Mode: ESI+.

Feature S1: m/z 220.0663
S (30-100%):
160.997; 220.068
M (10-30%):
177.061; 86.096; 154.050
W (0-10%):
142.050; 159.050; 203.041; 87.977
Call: Mass differences fit HNCO to 177.061. No confident formula. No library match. tR 0.7 min.

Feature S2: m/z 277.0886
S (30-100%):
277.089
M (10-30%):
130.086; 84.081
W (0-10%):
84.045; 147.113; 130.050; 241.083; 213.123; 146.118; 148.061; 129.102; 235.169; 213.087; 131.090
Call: No confident formula. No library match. tR 0.7 min.

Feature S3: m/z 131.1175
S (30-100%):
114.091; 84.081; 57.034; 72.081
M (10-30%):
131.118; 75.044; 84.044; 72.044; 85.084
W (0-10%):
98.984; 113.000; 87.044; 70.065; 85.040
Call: Tentatively N-acetylputrescine, CC(=O)NCCCCN or a related isomer (C6H14N2O, [M+H]+). Likely class: Carboximidic acids and derivatives. Confidence 0.58. tR 0.7 min.
Possible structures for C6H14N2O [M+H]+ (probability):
N-acetylputrescine, CC(=O)NCCCCN: 0.43
none of these: 0.57
Assigned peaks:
57.034: C3H5O+ (C3H10N2 lost)
72.044: C3H6NO+ (C3H9N lost)
72.081: C4H10N+ (C2H5NO lost)
84.081: C5H10N+ (CH5NO lost)
114.091: C6H12NO+ (NH3 lost)
131.118: C6H15N2O+ precursor

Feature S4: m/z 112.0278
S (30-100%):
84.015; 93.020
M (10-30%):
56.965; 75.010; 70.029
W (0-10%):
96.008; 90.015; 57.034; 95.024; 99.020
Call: Low-mass fragments fit 96.008 C4H2NO2+, 70.029 C3H4NO+. No confident formula. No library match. tR 0.7 min.

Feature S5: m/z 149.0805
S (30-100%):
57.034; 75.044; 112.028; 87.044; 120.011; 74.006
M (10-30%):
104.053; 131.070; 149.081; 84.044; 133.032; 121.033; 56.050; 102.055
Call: Composition C6H13O4+; not identified further. tR 0.8 min.

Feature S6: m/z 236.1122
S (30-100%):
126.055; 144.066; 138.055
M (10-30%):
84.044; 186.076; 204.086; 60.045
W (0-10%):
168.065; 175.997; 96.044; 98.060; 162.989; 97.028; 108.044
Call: [M+H]+ of C9H17NO6; probably Methyl 2-acetamido-2-deoxy-glucopyranoside, COC1OC(CO)C(O)C(O)C1NC(C)=O or a near isomer. Confidence 0.83. tR 0.8 min.
Possible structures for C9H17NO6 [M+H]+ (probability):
Methyl 2-acetamido-2-deoxy-glucopyranoside, COC1OC(CO)C(O)C(O)C1NC(C)=O: 0.29
COC1OC(CO)C(O)C(NC(C)=O)C1O: 0.04
COC1OC(C(O)CO)C(O)C1NC(C)=O: 0.03
none of these: 0.64
Assigned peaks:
60.045: C2H6NO+ (C7H12O5 lost)
84.044: C4H6NO+ (C5H12O5 lost)
96.044: C5H6NO+ (C4H12O5 lost)
97.028: C5H5O2+ (C4H13NO4 lost)
98.060: C5H8NO+ (C4H10O5 lost)
126.055: C6H8NO2+ (C3H10O4 lost)
138.055: C7H8NO2+ (C2H10O4 lost)
144.066: C6H10NO3+ (C3H8O3 lost)
168.065: C8H10NO3+ (CH8O3 lost)
186.076: C8H12NO4+ (CH6O2 lost)
204.086: C8H14NO5+ (CH4O lost)

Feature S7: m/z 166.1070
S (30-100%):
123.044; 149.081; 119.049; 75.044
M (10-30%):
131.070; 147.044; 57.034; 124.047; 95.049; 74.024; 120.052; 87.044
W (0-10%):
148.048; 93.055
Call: C6H16NO4+; most likely C6H12O4 as [M+NH4]+. No structure assigned. Confidence 0.82. tR 1.0 min.
Possible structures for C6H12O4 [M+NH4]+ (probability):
2-(2-hydroxyethyl)-1,3-dioxan-5-ol, OCCC1OCC(O)CO1: 0.05
3-(oxiran-2-ylmethoxy)propane-1,2-diol, OCC(O)COCC1CO1: 0.04
[5-(hydroxymethyl)-1,4-dioxan-2-yl]methanol, OCC1COC(CO)CO1: 0.03
none of these: 0.88
Assigned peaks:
57.034: C3H5O+ (C3H11NO3 lost)
75.044: C3H7O2+ (C3H9NO2 lost)
87.044: C4H7O2+ (C2H9NO2 lost)
93.055: C3H9O3+ (C3H7NO lost)
95.049: C6H7O+ (H9NO3 lost)
131.070: C6H11O3+ (H2O + NH3 lost)
149.081: C6H13O4+ (NH3 lost)

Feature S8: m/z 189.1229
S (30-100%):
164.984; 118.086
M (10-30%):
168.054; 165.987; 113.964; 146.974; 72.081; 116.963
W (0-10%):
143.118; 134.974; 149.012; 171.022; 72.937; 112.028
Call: C8H17N2O3+; most likely C8H16N2O3 as [M+H]+. No structure assigned. Some main peaks are unassigned, so the spectrum may be mixed. tR 1.5 min.

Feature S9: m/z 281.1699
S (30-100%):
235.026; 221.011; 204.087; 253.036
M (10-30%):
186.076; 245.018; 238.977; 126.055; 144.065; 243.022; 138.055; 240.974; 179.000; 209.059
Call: C11H25N2O6+; most likely C11H21NO6 as [M+NH4]+. No structure assigned. Some main peaks are unassigned, so the spectrum may be mixed. tR 1.5 min.

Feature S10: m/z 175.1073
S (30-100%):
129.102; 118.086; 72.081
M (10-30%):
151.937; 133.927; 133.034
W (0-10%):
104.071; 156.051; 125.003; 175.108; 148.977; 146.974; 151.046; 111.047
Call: [M+H]+ of C7H14N2O3; probably Gly-Val, CC(C)C(NC(=O)CN)C(=O)O or a near isomer. Likely class: Carboxylic acids and derivatives. Confidence 0.77. tR 1.5 min.
Possible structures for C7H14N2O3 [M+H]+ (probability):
Gly-Val, CC(C)C(NC(=O)CN)C(=O)O: 0.77
none of these: 0.23
Assigned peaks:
72.081: C4H10N+ (C3H5NO3 lost)
104.071: C4H10NO2+ (C3H5NO lost)
118.086: C5H12NO2+ (C2H3NO lost)
129.102: C6H13N2O+ (CH2O2 lost)
175.108: C7H15N2O3+ precursor

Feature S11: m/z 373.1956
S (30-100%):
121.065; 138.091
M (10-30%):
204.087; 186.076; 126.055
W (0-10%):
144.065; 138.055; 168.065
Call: Tentative formulas, best first: C17H29N2O7+ 0.88. The first would be C17H28N2O7 as [M+H]+. Under C17H29N2O7+: peaks explained: 204.087 C8H14NO5+, 186.076 C8H12NO4+, 144.065 C6H10NO3+, 138.091 C8H12NO+, 138.055 C7H8NO2+, 126.055 C6H8NO2+, 121.065 C8H9O+. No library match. tR 1.5 min.

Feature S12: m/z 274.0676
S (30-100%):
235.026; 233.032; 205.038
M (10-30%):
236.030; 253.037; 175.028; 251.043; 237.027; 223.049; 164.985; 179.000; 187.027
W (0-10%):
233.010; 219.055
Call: Composition C9H17KNO6+; not identified further. Another ion of the same compound would help confirm this. Some main peaks are unassigned, so the spectrum may be mixed. tR 1.6 min.

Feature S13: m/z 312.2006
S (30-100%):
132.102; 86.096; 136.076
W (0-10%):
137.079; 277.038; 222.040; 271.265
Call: Low-mass fragments fit 136.076 C8H10NO+, 132.102 C6H14NO2+, 86.096 C5H12N+. Commonly read as 136.076 (tyrosine immonium), 86.096 (leucine or isoleucine immonium), though other structures fit. Tentative formulas, best first: C13H30NO7+ 0.51. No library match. tR 1.8 min.

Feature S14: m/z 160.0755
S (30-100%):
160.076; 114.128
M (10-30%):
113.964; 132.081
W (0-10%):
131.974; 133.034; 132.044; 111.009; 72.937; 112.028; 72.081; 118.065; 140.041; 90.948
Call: Composition C10H10NO+; not identified further. This scan alone may not settle the call. tR 2.2 min.

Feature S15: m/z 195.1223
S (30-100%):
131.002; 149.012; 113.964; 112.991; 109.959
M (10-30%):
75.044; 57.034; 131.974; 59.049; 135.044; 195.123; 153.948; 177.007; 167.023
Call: Best ion formula, uncertain: C8H19O5+. Some main peaks are unassigned, so the spectrum may be mixed. tR 2.2 min.

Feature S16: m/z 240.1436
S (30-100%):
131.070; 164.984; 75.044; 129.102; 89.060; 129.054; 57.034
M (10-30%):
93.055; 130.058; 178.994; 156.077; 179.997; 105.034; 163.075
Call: C9H22NO6+; most likely C9H18O6 as [M+NH4]+. No structure assigned. Confidence 0.72. tR 2.2 min.
Assigned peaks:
57.034: C3H5O+ (C6H17NO5 lost)
75.044: C3H7O2+ (C6H15NO4 lost)
89.060: C4H9O2+ (C5H13NO4 lost)
93.055: C3H9O3+ (C6H13NO3 lost)
105.034: C7H5O+ (C2H17NO5 lost)
129.054: C6H9O3+ (C3H13NO3 lost)
131.070: C6H11O3+ (C3H11NO3 lost)

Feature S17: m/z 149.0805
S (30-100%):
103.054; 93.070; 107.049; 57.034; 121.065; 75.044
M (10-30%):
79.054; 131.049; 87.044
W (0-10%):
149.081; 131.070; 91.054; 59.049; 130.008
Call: Best ion formula, uncertain: C6H13O4+. Some main peaks are unassigned, so the spectrum may be mixed. tR 2.2 min.

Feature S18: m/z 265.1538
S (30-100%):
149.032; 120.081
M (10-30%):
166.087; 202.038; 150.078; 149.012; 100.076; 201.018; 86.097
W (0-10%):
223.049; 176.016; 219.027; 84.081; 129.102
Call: C14H21N2O3+; most likely C14H20N2O3 as [M+H]+. No structure assigned. tR 2.2 min.

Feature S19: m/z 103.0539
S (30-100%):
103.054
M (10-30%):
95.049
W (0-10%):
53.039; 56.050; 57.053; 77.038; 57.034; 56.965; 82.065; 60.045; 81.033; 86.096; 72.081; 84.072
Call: Composition C8H7+; not identified further. This scan alone may not settle the call. tR 2.3 min.

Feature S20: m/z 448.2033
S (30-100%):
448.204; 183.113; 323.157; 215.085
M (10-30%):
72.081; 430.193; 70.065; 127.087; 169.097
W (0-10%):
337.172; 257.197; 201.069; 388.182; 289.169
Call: Mass differences fit H2O to 430.193. Low-mass fragments fit 127.087 C6H11N2O+, 72.081 C4H10N+, 70.065 C4H8N+. Commonly read as 70.065 (proline immonium), though other structures fit. Tentative formulas, best first: C18H34N5O4S2+ 0.19. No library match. tR 2.3 min.

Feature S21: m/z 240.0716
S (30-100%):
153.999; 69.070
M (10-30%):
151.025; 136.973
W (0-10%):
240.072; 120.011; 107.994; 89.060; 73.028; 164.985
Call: Tentative formulas, best first: C8H18NO3S2+ 0.21. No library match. tR 2.5 min.

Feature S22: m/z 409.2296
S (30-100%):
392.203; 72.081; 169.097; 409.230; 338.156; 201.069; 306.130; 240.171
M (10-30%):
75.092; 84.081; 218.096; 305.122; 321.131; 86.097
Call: Low-mass fragments fit 169.097 C8H13N2O2+, 86.097 C5H12N+, 84.081 C5H10N+, 75.092 C3H11N2+, 72.081 C4H10N+. Commonly read as 84.081 (lysine or pipecolate immonium), though other structures fit. No confident formula. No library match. tR 2.5 min.

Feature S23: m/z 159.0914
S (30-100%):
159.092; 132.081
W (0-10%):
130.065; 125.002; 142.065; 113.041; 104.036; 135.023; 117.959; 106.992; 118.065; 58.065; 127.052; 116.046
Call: Best ion formula, uncertain: C10H11N2+. Confidence 0.76. tR 2.6 min.
Assigned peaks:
104.036: C6H4N2+•
118.065: C8H8N+ (C2H3N lost)
130.065: C9H8N+ (CH3N lost)
132.081: C9H10N+ (HCN lost)
142.065: C10H8N+ (NH3 lost)
159.092: C10H11N2+ precursor

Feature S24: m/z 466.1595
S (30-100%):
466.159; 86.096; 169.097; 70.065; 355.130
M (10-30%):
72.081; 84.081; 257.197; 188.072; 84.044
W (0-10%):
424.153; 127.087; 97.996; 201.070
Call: Tentative formulas, best first: C24H24N3O7+ 0.77. The first would be C24H23N3O7 as [M+H]+. Under C24H24N3O7+: main product ions: 355.130 C19H19N2O5+, 201.070 C16H9+, 169.097 C8H13N2O2+, 127.087 C6H11N2O+, 86.096 C5H12N+, 84.081 C5H10N+, 84.044 C4H6NO+, 72.081 C4H10N+, 70.065 C4H8N+. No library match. tR 2.7 min.

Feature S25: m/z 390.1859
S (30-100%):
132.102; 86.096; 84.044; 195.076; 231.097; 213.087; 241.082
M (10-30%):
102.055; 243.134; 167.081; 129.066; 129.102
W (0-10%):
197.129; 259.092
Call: Tentatively Glu-Glu-Leu, CC(C)CC(NC(=O)C(CCC(=O)O)NC(=O)C(N)CCC(=O)O)C(=O)O or a related isomer (C16H27N3O8, [M+H]+). Likely class: Polypeptides. Confidence 0.52. tR 2.7 min.
Possible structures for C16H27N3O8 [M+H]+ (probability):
Glu-Glu-Leu, CC(C)CC(NC(=O)C(CCC(=O)O)NC(=O)C(N)CCC(=O)O)C(=O)O: 0.34
Glu-Glu-Ile, CCC(C)C(NC(=O)C(CCC(=O)O)NC(=O)C(N)CCC(=O)O)C(=O)O: 0.10
none of these: 0.56
Assigned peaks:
84.044: C4H6NO+
86.096: C5H12N+
102.055: C4H8NO2+
129.066: C5H9N2O2+
129.102: C6H13N2O+
132.102: C6H14NO2+
167.081: C8H11N2O2+
195.076: C9H11N2O3+ (C7H17NO5 lost)
197.129: C10H17N2O2+ (C6H11NO6 lost)
213.087: C9H13N2O4+ (C7H15NO4 lost)
231.097: C9H15N2O5+ (C7H13NO3 lost)
241.082: C10H13N2O5+ (C6H15NO3 lost)
243.134: C11H19N2O4+ (C5H9NO4 lost)
259.092: C10H15N2O6+ (C6H13NO2 lost)

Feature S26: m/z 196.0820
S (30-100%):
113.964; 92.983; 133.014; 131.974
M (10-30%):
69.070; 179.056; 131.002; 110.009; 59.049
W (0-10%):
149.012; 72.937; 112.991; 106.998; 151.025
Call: Mass differences fit NH3 to 179.056. Low-mass fragments fit 59.049 C3H7O+. No confident formula. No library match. tR 2.7 min.

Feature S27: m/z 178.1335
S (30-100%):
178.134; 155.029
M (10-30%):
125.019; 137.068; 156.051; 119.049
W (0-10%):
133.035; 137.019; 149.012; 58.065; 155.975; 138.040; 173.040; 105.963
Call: Best ion formula, uncertain: C10H16N3+. The call may need more than this one scan. tR 2.7 min.

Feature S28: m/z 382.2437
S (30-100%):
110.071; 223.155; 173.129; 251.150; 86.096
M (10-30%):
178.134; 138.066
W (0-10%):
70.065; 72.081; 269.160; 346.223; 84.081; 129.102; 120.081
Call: Tentatively CCC(C)C(NC(=O)C(Cc1cnc[nH]1)NC(=O)C(N)CC(C)C)C(=O)O or a related isomer (C18H31N5O4, [M+H]+). Likely class: Polypeptides. Confidence 0.52. tR 2.8 min.
Assigned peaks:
70.065: C4H8N+
72.081: C4H10N+
86.096: C5H12N+
110.071: C5H8N3+
138.066: C6H8N3O+
173.129: C8H17N2O2+
178.134: C10H16N3+
223.155: C11H19N4O+ (C7H13NO3 lost)
251.150: C12H19N4O2+ (C6H13NO2 lost)
269.160: C12H21N4O3+ (C6H11NO lost)

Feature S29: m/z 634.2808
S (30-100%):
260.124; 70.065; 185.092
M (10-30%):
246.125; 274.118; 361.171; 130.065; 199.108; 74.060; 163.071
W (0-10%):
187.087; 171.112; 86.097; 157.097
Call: Low-mass fragments fit 157.097 C7H13N2O2+, 130.065 C9H8N+, 86.097 C5H12N+, 74.060 C3H8NO+, 70.065 C4H8N+. Commonly read as 70.065 (proline immonium), though other structures fit. No confident formula. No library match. tR 2.9 min.

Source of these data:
Organism or sample type: Felis margarita
Mass spectrometer: Q Exactive
Study design: Fecal samples from 101 individuals of 25 zoo mammal species were profiled by untargeted LC-MS/MS, together with digested food samples and blanks. The study asks whether differences in gut microbiome composition between host species translate into differences in metabolome, and how host phylogeny, diet and gut morphology relate to it.
Sample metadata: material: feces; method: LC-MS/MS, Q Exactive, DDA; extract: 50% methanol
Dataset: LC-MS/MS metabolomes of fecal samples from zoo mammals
